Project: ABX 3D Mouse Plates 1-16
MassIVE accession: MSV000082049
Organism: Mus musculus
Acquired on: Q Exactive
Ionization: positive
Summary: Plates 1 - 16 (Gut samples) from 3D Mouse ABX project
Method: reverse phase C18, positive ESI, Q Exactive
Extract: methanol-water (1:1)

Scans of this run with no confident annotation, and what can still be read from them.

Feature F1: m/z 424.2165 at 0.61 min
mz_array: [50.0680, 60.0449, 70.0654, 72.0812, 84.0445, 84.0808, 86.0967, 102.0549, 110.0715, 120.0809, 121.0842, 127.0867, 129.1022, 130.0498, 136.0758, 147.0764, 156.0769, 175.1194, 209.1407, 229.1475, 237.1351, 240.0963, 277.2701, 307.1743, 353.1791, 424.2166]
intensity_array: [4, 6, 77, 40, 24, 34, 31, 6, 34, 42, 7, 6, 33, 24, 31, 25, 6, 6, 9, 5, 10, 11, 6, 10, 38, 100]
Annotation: Likely formula C17H31N5O6 ([M+Na]+, ion C17H31N5NaO6+). Likely class: Polypeptides. This scan alone may not settle the call.
Fragment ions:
  m/z 60.0449 C2H6NO+
  m/z 70.0654 C4H8N+
  m/z 72.0812 C4H10N+
  m/z 84.0445 C4H6NO+
  m/z 84.0808 C5H10N+
  m/z 86.0967 C5H12N+
  m/z 102.0549 C4H8NO2+
  m/z 110.0715 C5H8N3+
  m/z 120.0809 C8H10N+
  m/z 127.0867 C6H11N2O+
  m/z 129.1022 C6H13N2O+
  m/z 130.0498 C5H8NO3+
  m/z 136.0758 C8H10NO+
  m/z 147.0764 C5H11N2O3+
  m/z 156.0769 C6H10N3O2+
  m/z 175.1194 C6H15N4O2+
  m/z 209.1407 C10H17N4O+
  m/z 237.1351 C11H17N4O2+ (loss of C6H14NNaO4)
  m/z 240.0963 C8H15N3NaO4+ (loss of C9H16N2O2)
  m/z 307.1743 C13H24N4NaO3+ (loss of C4H7NO3)
  m/z 353.1791 C14H26N4NaO5+ (loss of C3H5NO)
  m/z 424.2166 C17H31N5NaO6+ precursor
Chance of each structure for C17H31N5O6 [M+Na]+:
  CCC(C)C(NC(=O)C(C)NC(=O)C(N)CCC(N)=O)C(=O)NC(C)C(=O)O (in silico), p=0.12
  CC(C)CC(NC(=O)C(C)NC(=O)C(N)CCC(N)=O)C(=O)NC(C)C(=O)O (in silico), p=0.04
  not listed, p=0.84

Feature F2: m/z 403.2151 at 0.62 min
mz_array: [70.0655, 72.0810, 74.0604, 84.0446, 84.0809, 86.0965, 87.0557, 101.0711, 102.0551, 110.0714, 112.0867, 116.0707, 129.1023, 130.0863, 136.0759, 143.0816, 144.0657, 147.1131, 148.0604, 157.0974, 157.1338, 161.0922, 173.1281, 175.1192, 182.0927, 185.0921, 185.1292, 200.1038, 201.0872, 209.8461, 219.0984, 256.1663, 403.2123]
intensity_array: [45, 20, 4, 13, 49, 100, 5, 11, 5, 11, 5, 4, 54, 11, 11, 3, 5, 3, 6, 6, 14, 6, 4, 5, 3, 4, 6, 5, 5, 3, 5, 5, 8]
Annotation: By mass alone: 161.0922 C6H13N2O3+, 157.1338 C8H17N2O+, 157.0974 C7H13N2O2+, 148.0604 C5H10NO4+, 144.0657 C6H10NO3+, 136.0759 C8H10NO+, 130.0863 C6H12NO2+, 129.1023 C6H13N2O+, 112.0867 C5H10N3+, 110.0714 C5H8N3+, 102.0551 C4H8NO2+, 101.0711 C4H9N2O+, 86.0965 C5H12N+, 84.0809 C5H10N+, 84.0446 C4H6NO+, 72.0810 C4H10N+, 70.0655 C4H8N+.

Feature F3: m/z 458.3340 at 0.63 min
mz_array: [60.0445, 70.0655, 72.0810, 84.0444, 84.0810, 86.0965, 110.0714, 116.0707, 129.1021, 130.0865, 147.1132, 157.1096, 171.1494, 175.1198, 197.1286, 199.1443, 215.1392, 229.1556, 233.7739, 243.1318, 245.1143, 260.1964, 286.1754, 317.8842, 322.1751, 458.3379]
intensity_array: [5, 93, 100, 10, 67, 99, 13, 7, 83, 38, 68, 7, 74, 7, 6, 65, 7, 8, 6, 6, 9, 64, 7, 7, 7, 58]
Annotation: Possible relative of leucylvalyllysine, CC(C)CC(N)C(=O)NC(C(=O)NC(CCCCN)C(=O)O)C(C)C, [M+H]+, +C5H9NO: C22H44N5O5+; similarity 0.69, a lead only. Candidate ion formulas, none certain: C22H44N5O5+ (88% of fragment height). By mass alone: 171.1494 C9H19N2O+, 147.1132 C6H15N2O2+, 130.0865 C6H12NO2+, 129.1021 C6H13N2O+, 116.0707 C5H10NO2+, 110.0714 C5H8N3+, 86.0965 C5H12N+, 84.0810 C5H10N+, 84.0444 C4H6NO+, 72.0810 C4H10N+, 70.0655 C4H8N+, 60.0445 C2H6NO+.

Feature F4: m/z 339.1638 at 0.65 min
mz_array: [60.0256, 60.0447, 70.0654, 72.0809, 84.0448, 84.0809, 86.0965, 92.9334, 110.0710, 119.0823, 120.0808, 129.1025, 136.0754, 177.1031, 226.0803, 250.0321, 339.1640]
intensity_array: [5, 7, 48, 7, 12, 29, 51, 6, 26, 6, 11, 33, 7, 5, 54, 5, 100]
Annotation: Ion formula probably C13H24N4NaO5+.
Fragment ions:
  m/z 60.0447 C2H6NO+
  m/z 70.0654 C4H8N+
  m/z 72.0809 C4H10N+
  m/z 84.0448 C4H6NO+
  m/z 84.0809 C5H10N+
  m/z 86.0965 C5H12N+
  m/z 110.0710 C5H8N3+
  m/z 120.0808 C8H10N+
  m/z 129.1025 C6H13N2O+
  m/z 136.0754 C8H10NO+
  m/z 177.1031 C10H13N2O+ (loss of C3H11N2NaO4)
  m/z 226.0803 C7H13N3NaO4+ (loss of C6H11NO)
  m/z 339.1640 C13H24N4NaO5+ precursor

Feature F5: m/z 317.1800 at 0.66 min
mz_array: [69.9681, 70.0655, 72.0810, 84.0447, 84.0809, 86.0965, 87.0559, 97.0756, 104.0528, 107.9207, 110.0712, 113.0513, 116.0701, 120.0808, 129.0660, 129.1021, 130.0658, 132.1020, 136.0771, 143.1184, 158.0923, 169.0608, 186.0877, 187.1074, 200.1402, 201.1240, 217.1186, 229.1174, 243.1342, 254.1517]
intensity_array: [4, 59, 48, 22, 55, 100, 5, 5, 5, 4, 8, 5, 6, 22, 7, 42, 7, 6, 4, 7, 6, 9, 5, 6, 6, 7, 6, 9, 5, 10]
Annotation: By mass alone: 158.0923 C6H12N3O2+, 143.1184 C7H15N2O+, 132.1020 C6H14NO2+, 129.1021 C6H13N2O+, 120.0808 C8H10N+, 110.0712 C5H8N3+, 86.0965 C5H12N+, 84.0809 C5H10N+, 84.0447 C4H6NO+, 72.0810 C4H10N+, 70.0655 C4H8N+.

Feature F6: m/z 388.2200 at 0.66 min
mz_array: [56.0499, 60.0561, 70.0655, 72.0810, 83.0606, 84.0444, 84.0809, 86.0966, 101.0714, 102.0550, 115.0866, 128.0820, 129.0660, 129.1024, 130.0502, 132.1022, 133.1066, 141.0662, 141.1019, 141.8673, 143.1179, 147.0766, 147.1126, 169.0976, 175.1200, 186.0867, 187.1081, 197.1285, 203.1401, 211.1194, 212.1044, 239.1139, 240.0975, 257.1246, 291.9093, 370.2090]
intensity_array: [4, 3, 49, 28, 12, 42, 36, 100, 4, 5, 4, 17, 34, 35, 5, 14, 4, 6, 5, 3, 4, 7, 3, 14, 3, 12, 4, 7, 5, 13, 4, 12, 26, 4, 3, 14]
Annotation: Ion formula probably C16H30N5O6+.
Fragment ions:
  m/z 70.0655 C4H8N+
  m/z 72.0810 C4H10N+
  m/z 83.0606 C4H7N2+
  m/z 84.0444 C4H6NO+
  m/z 84.0809 C5H10N+
  m/z 86.0966 C5H12N+
  m/z 101.0714 C4H9N2O+
  m/z 102.0550 C4H8NO2+
  m/z 128.0820 C5H10N3O+
  m/z 129.0660 C5H9N2O2+
  m/z 129.1024 C6H13N2O+
  m/z 130.0502 C5H8NO3+
  m/z 132.1022 C6H14NO2+
  m/z 141.0662 C6H9N2O2+
  m/z 141.1019 C7H13N2O+
  m/z 143.1179 C7H15N2O+
  m/z 147.0766 C5H11N2O3+
  m/z 169.0976 C8H13N2O2+
  m/z 186.0867 C7H12N3O3+
  m/z 187.1081 C8H15N2O3+
  m/z 197.1285 C10H17N2O2+ (loss of C6H13N3O4)
  m/z 203.1401 C9H19N2O3+ (loss of C7H11N3O3)
  m/z 211.1194 C9H15N4O2+ (loss of C7H15NO4)
  m/z 239.1139 C10H15N4O3+ (loss of C6H15NO3)
  m/z 240.0975 C10H14N3O4+ (loss of C6H16N2O2)
  m/z 370.2090 C16H28N5O5+ (loss of H2O)

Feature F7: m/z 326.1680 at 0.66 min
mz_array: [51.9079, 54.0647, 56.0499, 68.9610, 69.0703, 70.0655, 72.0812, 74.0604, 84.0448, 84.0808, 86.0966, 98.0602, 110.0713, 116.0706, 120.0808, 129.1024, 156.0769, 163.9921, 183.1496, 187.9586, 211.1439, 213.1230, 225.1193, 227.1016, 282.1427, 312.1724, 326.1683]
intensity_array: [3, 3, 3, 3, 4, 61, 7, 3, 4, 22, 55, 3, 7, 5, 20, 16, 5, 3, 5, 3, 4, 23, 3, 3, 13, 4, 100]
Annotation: Likely formula C13H25N3O5 ([M+Na]+, ion C13H25N3NaO5+).
Fragment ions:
  m/z 56.0499 C3H6N+
  m/z 69.0703 C5H9+
  m/z 70.0655 C4H8N+
  m/z 72.0812 C4H10N+
  m/z 74.0604 C3H8NO+
  m/z 84.0448 C4H6NO+
  m/z 84.0808 C5H10N+
  m/z 86.0966 C5H12N+
  m/z 98.0602 C5H8NO+
  m/z 110.0713 C5H8N3+
  m/z 116.0706 C5H10NO2+
  m/z 120.0808 C8H10N+
  m/z 129.1024 C6H13N2O+ (loss of C7H12NNaO4)
  m/z 156.0769 C6H10N3O2+ (loss of C7H15NaO3)
  m/z 183.1496 C10H19N2O+ (loss of C3H6NNaO4)
  m/z 211.1439 C11H19N2O2+ (loss of C2H6NNaO3)
  m/z 213.1230 C10H17N2O3+ (loss of C3H8NNaO2)
  m/z 282.1427 C11H21N3NaO4+ (loss of C2H4O)
  m/z 326.1683 C13H25N3NaO5+ precursor

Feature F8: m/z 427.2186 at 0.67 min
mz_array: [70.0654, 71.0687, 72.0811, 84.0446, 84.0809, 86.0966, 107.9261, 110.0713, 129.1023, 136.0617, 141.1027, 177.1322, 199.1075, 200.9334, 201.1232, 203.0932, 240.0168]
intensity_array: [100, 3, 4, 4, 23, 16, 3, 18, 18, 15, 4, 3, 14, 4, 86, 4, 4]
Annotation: Ion formula probably C19H31N4O7+. Another ion of the same compound would help confirm this.
Fragment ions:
  m/z 70.0654 C4H8N+
  m/z 72.0811 C4H10N+
  m/z 84.0446 C4H6NO+
  m/z 84.0809 C5H10N+
  m/z 86.0966 C5H12N+
  m/z 110.0713 C5H8N3+
  m/z 129.1023 C6H13N2O+
  m/z 199.1075 C9H15N2O3+
  m/z 201.1232 C9H17N2O3+
  m/z 203.0932 C10H11N4O+

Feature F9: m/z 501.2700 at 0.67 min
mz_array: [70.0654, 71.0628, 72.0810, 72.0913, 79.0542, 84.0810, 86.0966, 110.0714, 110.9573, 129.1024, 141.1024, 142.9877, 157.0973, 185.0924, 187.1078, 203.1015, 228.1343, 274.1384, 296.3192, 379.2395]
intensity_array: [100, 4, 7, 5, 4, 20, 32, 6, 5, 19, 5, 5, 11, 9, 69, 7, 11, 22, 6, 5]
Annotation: By mass alone: 157.0973 C7H13N2O2+, 141.1024 C7H13N2O+, 129.1024 C6H13N2O+, 110.0714 C5H8N3+, 86.0966 C5H12N+, 84.0810 C5H10N+, 72.0810 C4H10N+, 70.0654 C4H8N+.

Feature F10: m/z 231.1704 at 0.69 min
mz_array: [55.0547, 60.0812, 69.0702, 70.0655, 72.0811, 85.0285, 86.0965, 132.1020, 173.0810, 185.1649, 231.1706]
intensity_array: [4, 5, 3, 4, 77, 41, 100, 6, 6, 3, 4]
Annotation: Tentatively ValylIsoleucine, CCC(C)C(NC(=O)C(N)C(C)C)C(=O)O or a related isomer (C11H22N2O3, [M+H]+). Likely class: Carboxylic acids and derivatives.
Fragment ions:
  m/z 60.0812 C3H10N+ (loss of C8H13NO3)
  m/z 72.0811 C4H10N+ (loss of C7H13NO3)
  m/z 85.0285 C4H5O2+ (loss of C7H18N2O)
  m/z 86.0965 C5H12N+ (loss of C6H11NO3)
  m/z 132.1020 C6H14NO2+ (loss of C5H9NO)
  m/z 231.1706 C11H23N2O3+ precursor

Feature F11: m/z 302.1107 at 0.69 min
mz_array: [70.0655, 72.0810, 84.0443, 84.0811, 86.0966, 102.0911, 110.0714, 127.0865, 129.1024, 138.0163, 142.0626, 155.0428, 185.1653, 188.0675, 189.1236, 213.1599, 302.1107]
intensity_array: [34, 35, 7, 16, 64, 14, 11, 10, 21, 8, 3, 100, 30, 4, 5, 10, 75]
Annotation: Tentatively Phe-Asn, NC(=O)CC(NC(=O)C(N)Cc1ccccc1)C(=O)O or a related isomer (C13H17N3O4, [M+Na]+). Likely class: Carboxylic acids and derivatives.
Fragment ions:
  m/z 70.0655 C4H8N+
  m/z 72.0810 C4H10N+
  m/z 84.0443 C4H6NO+
  m/z 84.0811 C5H10N+
  m/z 86.0966 C5H12N+
  m/z 102.0911 C5H12NO+
  m/z 110.0714 C5H8N3+ (loss of C8H9NaO4)
  m/z 127.0865 C6H11N2O+ (loss of C7H6NNaO3)
  m/z 129.1024 C6H13N2O+ (loss of C7H4NNaO3)
  m/z 138.0163 C4H5NNaO3+ (loss of C9H12N2O)
  m/z 155.0428 C4H8N2NaO3+ (loss of C9H9NO)
  m/z 302.1107 C13H17N3NaO4+ precursor
Chance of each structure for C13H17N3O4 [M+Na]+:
  Phe-Asn, NC(=O)CC(NC(=O)C(N)Cc1ccccc1)C(=O)O, p=0.56
  not listed, p=0.44

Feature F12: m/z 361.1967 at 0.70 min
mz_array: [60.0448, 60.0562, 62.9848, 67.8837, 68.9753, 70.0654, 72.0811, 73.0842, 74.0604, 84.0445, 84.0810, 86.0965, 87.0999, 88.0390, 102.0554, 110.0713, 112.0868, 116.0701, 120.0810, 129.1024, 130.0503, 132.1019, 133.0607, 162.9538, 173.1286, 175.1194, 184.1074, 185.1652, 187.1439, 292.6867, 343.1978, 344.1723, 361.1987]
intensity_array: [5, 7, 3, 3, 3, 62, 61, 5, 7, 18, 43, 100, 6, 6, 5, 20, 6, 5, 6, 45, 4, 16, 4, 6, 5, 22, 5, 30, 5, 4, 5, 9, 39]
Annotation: Ion formula probably C17H25N6O3+.
Fragment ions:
  m/z 60.0448 C2H6NO+
  m/z 70.0654 C4H8N+
  m/z 72.0811 C4H10N+
  m/z 74.0604 C3H8NO+
  m/z 84.0445 C4H6NO+
  m/z 84.0810 C5H10N+
  m/z 86.0965 C5H12N+
  m/z 88.0390 C3H6NO2+
  m/z 102.0554 C4H8NO2+
  m/z 110.0713 C5H8N3+
  m/z 112.0868 C5H10N3+
  m/z 116.0701 C5H10NO2+
  m/z 120.0810 C8H10N+
  m/z 129.1024 C6H13N2O+
  m/z 130.0503 C5H8NO3+
  m/z 132.1019 C6H14NO2+
  m/z 173.1286 C8H17N2O2+ (loss of C9H8N4O)
  m/z 175.1194 C6H15N4O2+ (loss of C11H10N2O)
  m/z 184.1074 C8H14N3O2+ (loss of C9H11N3O)
  m/z 185.1652 C10H21N2O+ (loss of C7H4N4O2)
  m/z 187.1439 C9H19N2O2+ (loss of C8H6N4O)
  m/z 344.1723 C17H22N5O3+ (loss of NH3)
  m/z 361.1987 C17H25N6O3+ precursor
Chance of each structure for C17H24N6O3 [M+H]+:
  N=C(N)NCCCC(N)C(=O)NC(Cc1c[nH]c2ccccc12)C(=O)O, p=0.39
  tryptophylarginine, NC(N)=NCCCC(NC(=O)C(N)Cc1c[nH]c2ccccc12)C(=O)O, p=0.03
  not listed, p=0.58

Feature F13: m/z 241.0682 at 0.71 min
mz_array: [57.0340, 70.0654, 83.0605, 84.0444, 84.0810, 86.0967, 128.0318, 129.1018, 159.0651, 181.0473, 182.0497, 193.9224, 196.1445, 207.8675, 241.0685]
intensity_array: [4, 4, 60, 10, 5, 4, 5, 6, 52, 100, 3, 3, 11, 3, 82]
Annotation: Likely triacetin, CC(=O)OCC(COC(C)=O)OC(C)=O (C9H14O6, [M+Na]+). Likely class: Glycerolipids.
Fragment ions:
  m/z 57.0340 C3H5O+ (loss of C6H9NaO5)
  m/z 159.0651 C7H11O4+ (loss of C2H3NaO2)
  m/z 181.0473 C7H10NaO4+ (loss of C2H4O2)
  m/z 241.0685 C9H14NaO6+ precursor
Chance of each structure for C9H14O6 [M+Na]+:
  triacetin, CC(=O)OCC(COC(C)=O)OC(C)=O, p=0.88
  not listed, p=0.12

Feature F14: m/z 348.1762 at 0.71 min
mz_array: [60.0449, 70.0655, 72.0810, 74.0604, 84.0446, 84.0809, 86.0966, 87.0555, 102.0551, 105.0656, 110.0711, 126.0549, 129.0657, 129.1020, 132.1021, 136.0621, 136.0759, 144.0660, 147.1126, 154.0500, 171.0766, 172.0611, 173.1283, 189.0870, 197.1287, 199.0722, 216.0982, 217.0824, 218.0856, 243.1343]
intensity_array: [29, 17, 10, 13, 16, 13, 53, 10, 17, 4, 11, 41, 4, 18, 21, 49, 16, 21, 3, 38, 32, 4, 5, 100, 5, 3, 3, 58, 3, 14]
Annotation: Tentatively Ser-Glu-Ile, CCC(C)C(NC(=O)C(CCC(=O)O)NC(=O)C(N)CO)C(=O)O or a related isomer (C14H25N3O7, [M+H]+).
Fragment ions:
  m/z 60.0449 C2H6NO+
  m/z 70.0655 C4H8N+
  m/z 72.0810 C4H10N+
  m/z 74.0604 C3H8NO+
  m/z 84.0446 C4H6NO+
  m/z 84.0809 C5H10N+
  m/z 86.0966 C5H12N+
  m/z 87.0555 C3H7N2O+
  m/z 102.0551 C4H8NO2+
  m/z 105.0656 C3H9N2O2+
  m/z 110.0711 C5H8N3+
  m/z 126.0549 C6H8NO2+
  m/z 129.0657 C5H9N2O2+
  m/z 129.1020 C6H13N2O+
  m/z 132.1021 C6H14NO2+
  m/z 136.0759 C8H10NO+
  m/z 144.0660 C6H10NO3+
  m/z 154.0500 C7H8NO3+ (loss of C7H18N2O4)
  m/z 171.0766 C7H11N2O3+ (loss of C7H15NO4)
  m/z 173.1283 C8H17N2O2+ (loss of C6H9NO5)
  m/z 189.0870 C7H13N2O4+ (loss of C7H13NO3)
  m/z 197.1287 C10H17N2O2+ (loss of C4H9NO5)
  m/z 217.0824 C8H13N2O5+ (loss of C6H13NO2)
  m/z 243.1343 C11H19N2O4+ (loss of C3H7NO3)
Chance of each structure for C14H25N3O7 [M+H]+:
  Ser-Glu-Ile, CCC(C)C(NC(=O)C(CCC(=O)O)NC(=O)C(N)CO)C(=O)O, p=0.12
  Ser-Glu-Leu, CC(C)CC(NC(=O)C(CCC(=O)O)NC(=O)C(N)CO)C(=O)O, p=0.12
  not listed, p=0.76

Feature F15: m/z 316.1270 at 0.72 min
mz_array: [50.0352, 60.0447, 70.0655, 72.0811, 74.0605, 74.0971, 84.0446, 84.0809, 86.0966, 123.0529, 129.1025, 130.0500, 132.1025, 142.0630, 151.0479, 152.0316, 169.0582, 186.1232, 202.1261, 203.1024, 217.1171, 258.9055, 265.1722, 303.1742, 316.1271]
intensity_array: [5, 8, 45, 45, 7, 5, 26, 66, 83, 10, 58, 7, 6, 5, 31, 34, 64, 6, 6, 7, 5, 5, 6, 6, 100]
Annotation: Likely Phe-Gln, NC(=O)CCC(NC(=O)C(N)Cc1ccccc1)C(=O)O or a close isomer (C14H19N3O4, [M+Na]+). Likely class: Carboxylic acids and derivatives.
Fragment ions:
  m/z 60.0447 C2H6NO+
  m/z 70.0655 C4H8N+
  m/z 72.0811 C4H10N+
  m/z 74.0605 C3H8NO+
  m/z 74.0971 C4H12N+
  m/z 84.0446 C4H6NO+
  m/z 84.0809 C5H10N+
  m/z 86.0966 C5H12N+
  m/z 123.0529 C4H8N2NaO+ (loss of C10H11NO3)
  m/z 129.1025 C6H13N2O+ (loss of C8H6NNaO3)
  m/z 130.0500 C5H8NO3+ (loss of C9H11N2NaO)
  m/z 132.1025 C6H14NO2+ (loss of C8H5N2NaO2)
  m/z 142.0630 C8H9NNa+ (loss of C6H10N2O4)
  m/z 151.0479 C5H8N2NaO2+ (loss of C9H11NO2)
  m/z 152.0316 C5H7NNaO3+ (loss of C9H12N2O)
  m/z 169.0582 C5H10N2NaO3+ (loss of C9H9NO)
  m/z 186.1232 C8H16N3O2+ (loss of C6H3NaO2)
  m/z 203.1024 C8H15N2O4+ (loss of C6H4NNa)
  m/z 316.1271 C14H19N3NaO4+ precursor
Chance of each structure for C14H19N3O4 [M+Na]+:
  Phe-Gln, NC(=O)CCC(NC(=O)C(N)Cc1ccccc1)C(=O)O, p=0.86
  not listed, p=0.14

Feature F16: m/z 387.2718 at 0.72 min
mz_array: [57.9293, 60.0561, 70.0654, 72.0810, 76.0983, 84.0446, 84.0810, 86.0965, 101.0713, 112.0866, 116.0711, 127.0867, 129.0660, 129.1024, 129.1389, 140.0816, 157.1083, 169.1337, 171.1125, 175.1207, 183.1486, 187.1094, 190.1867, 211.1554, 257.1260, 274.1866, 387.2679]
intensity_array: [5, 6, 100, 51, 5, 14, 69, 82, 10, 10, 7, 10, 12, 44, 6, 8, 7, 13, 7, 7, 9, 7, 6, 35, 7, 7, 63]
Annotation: Candidate ion formulas, none certain: C17H35N6O4+ (88% of fragment height). By mass alone: 171.1125 C8H15N2O2+, 169.1337 C9H17N2O+, 157.1083 C6H13N4O+, 140.0816 C6H10N3O+, 129.1389 C7H17N2+, 129.1024 C6H13N2O+, 129.0660 C5H9N2O2+, 127.0867 C6H11N2O+, 116.0711 C5H10NO2+, 112.0866 C5H10N3+, 101.0713 C4H9N2O+, 86.0965 C5H12N+, 84.0810 C5H10N+, 84.0446 C4H6NO+, 72.0810 C4H10N+, 70.0654 C4H8N+.
